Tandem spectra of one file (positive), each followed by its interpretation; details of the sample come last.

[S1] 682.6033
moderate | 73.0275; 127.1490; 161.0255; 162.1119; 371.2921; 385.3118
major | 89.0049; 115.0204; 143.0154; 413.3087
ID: Fragments with one fitting formula: 127.1490 C9H19+, 73.0275 C3H5O2+. It comes off at 584 s.

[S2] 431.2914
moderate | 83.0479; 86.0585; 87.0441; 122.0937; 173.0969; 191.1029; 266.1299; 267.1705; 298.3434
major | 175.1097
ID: Fragments with one fitting formula: 87.0441 C4H7O2+. It comes off at 627 s.

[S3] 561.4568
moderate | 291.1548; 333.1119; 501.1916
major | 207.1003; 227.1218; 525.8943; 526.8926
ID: Ion formula probably C35H61O5+. It comes off at 683 s.

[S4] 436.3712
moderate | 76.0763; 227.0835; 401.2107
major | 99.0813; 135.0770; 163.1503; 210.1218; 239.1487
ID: Fragments with one fitting formula: 99.0813 C6H11O+, 76.0763 C3H10NO+. It comes off at 735 s.

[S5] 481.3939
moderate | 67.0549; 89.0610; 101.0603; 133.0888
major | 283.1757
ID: Fragments with one fitting formula: 101.0603 C5H9O2+, 67.0549 C5H7+. It comes off at 758 s.

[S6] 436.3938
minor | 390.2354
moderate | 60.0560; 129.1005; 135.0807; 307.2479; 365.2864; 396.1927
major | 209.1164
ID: Fragments with one fitting formula: 135.0807 C9H11O+. Ranked ion formulas (unconfirmed): C26H50N3O2+ (score 0.16, explains 46%). It comes off at 785 s.

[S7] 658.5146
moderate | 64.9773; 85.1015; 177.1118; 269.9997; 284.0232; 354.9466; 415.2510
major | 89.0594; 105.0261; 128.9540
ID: [M+NH4]+ of C33H68O11; a weak lead is C13-Alcohol-10-ethoxylate, CCCCCCCCCCCCCOCCOCCOCCOCCOCCOCCOCCOCCOCCOCCO or something close to it. (p = 0.51). It comes off at 816 s.
Chance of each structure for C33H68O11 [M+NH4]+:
C13-Alcohol-10-ethoxylate, CCCCCCCCCCCCCOCCOCCOCCOCCOCCOCCOCCOCCOCCOCCO (18%)
something else (82%)

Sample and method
MS platform: 6560 Q-TOF LC/MS
Study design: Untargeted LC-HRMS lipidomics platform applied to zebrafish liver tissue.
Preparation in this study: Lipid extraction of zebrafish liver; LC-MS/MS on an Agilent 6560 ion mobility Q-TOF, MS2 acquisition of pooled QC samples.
Sample metadata: run type: pooled QC
Dataset: Lipidomics of zebrafish liver tissues
